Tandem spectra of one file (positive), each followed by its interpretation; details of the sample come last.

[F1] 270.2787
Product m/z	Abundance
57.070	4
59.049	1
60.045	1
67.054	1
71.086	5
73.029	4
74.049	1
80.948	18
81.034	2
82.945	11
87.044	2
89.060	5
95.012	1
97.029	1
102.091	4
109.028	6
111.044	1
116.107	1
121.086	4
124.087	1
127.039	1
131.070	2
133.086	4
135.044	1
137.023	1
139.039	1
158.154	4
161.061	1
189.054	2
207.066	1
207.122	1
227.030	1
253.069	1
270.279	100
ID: The ion is C17H36NO+. A better scan would help confirm this. tR 325 s.

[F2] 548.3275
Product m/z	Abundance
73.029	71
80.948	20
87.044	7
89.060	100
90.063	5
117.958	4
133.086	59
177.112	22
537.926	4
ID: Likely formula C23H46O13 ([M+NH4]+, ion C23H50NO13+). Class: Carboxylic acids and derivatives. tR 331 s.
Structure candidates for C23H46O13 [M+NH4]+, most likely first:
- O=COCCOCCOCCOCCOCCOCCOCCOCCOCCOCCOCCO (in silico) (20%)
- other (80%)

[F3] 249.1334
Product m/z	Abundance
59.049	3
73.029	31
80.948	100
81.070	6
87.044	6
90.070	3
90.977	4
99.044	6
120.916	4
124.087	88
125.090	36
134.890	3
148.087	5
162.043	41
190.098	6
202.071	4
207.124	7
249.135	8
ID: The ion is C11H21O6+. Another ion of the same compound would help confirm this. Much of the strong signal is not assigned to this ion. tR 331 s.

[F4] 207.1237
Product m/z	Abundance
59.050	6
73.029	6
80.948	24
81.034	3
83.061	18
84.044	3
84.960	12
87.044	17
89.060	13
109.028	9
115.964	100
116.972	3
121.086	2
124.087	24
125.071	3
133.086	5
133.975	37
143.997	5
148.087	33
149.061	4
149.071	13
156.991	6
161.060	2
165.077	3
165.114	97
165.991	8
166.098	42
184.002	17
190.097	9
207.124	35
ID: Mass differences fit C2H2O to 165.114. Fragments: 166.098 C8H12N3O+, 165.114 C8H13N4+, 149.071 C8H9N2O+, 148.087 C8H10N3+, 124.087 C6H10N3+, 83.061 C4H7N2+. The ion is C10H15N4O+. tR 332 s.

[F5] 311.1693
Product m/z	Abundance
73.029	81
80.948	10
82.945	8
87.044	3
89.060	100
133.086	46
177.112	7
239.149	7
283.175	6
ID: Fragment formulas: 239.149 C10H23O6+, 89.060 C4H9O2+, 73.029 C3H5O2+. Likely O=COCCOCCOCCOCCOCCOCCO (C13H26O8, [M+H]+). Class: Carboxylic acids and derivatives. tR 333 s.
Structure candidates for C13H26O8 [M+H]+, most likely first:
- O=COCCOCCOCCOCCOCCOCCO (71%)
- O=C(O)CCOCCOCCOCCOCCOCCO (3%)
- other (26%)

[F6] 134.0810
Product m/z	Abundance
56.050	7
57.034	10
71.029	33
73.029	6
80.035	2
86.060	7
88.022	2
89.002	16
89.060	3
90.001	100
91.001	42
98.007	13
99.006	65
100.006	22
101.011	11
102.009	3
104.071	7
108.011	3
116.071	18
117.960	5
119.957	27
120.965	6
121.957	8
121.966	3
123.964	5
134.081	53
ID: Mass differences fit H2O to 116.071. Low-mass fragments fit 116.071 C5H10NO2+, 104.071 C4H10NO2+, 86.060 C4H8NO+, 73.029 C3H5O2+, 57.034 C3H5O+, 56.050 C3H6N+. tR 333 s.

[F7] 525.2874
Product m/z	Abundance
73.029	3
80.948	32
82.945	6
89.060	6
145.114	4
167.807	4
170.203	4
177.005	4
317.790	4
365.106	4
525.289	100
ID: The ion is C22H46NaO12+. Another ion of the same compound would help confirm this. tR 335 s.

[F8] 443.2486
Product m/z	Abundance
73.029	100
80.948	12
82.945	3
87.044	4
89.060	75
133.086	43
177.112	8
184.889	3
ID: Likely formula C19H38O11 ([M+H]+, ion C19H39O11+). tR 336 s.
Structure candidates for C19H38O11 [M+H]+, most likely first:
- O=COCCOCCOCCOCCOCCOCCOCCOCCOCCO (in silico) (17%)
- O=C(O)CCOCCOCCOCCOCCOCCOCCOCCOCCO (5%)
- other (78%)

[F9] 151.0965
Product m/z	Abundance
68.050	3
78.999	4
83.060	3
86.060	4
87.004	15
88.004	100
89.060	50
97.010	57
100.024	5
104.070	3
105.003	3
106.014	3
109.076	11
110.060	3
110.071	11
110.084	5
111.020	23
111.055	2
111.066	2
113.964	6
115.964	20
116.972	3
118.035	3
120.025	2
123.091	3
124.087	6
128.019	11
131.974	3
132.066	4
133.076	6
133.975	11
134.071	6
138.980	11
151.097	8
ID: The ion is C6H15O4+. Much of the strong signal is not assigned to this ion. tR 338 s.

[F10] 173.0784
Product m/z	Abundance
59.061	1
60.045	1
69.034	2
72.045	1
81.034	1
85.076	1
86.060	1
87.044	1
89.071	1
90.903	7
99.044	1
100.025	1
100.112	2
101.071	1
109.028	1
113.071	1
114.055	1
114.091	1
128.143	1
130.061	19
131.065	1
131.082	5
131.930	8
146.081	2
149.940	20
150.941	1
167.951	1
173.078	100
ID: Ion formula probably C6H14NaO4+. Another ion of the same compound would help confirm this. tR 339 s.

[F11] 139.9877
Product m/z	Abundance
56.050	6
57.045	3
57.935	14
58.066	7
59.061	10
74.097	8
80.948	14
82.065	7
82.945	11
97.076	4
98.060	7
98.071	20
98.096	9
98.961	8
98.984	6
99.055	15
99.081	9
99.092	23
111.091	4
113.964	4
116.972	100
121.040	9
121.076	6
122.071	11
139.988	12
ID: Probably not a sample metabolite as such: nickel adduct ion, NiC4H6N2+. tR 340 s.

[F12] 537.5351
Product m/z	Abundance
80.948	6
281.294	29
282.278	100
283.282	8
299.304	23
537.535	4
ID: [M+H]+ of C34H68N2O2; a weak lead is N-[2-(hexadecanoylamino)ethyl]hexadecanamide, CCCCCCCCCCCCCCCC(=O)NCCNC(=O)CCCCCCCCCCCCCCC or something close to it. Class: Fatty Acyls. tR 342 s.
Structure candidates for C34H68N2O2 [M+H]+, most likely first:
- N-[2-(hexadecanoylamino)ethyl]hexadecanamide, CCCCCCCCCCCCCCCC(=O)NCCNC(=O)CCCCCCCCCCCCCCC (68%)
- other (32%)

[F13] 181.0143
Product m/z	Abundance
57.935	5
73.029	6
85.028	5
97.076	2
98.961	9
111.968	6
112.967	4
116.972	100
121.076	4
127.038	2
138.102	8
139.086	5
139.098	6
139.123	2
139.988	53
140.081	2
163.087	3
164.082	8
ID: Probably not a sample metabolite as such: nickel adduct ion, NiC6H9N3+. tR 342 s.

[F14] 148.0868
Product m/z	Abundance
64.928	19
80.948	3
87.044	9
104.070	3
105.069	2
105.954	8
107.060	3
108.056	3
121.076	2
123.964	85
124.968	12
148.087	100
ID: Ion formula probably C8H10N3+. The call may need more than this one scan. Much of the strong signal is not assigned to this ion. tR 342 s.

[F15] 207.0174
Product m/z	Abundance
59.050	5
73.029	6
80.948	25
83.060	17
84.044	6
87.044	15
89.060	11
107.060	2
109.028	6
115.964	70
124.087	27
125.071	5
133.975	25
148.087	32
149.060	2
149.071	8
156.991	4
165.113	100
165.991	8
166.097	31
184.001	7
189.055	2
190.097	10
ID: Low-mass fragments fit 87.044 C4H7O2+, 84.044 C4H6NO+, 83.060 C4H7N2+, 73.029 C3H5O2+. tR 343 s.

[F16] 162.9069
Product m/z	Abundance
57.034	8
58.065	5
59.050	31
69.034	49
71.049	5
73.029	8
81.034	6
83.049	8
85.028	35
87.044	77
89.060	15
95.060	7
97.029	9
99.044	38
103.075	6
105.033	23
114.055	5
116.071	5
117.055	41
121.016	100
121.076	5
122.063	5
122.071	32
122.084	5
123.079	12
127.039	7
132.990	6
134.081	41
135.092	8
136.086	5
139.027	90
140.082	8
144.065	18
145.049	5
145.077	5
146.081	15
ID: Not annotated. tR 343 s.

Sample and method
Mass spectrometer: Q Exactive
Sample: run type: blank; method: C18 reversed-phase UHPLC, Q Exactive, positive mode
Data set: EMP 500 Metabolomics
Repository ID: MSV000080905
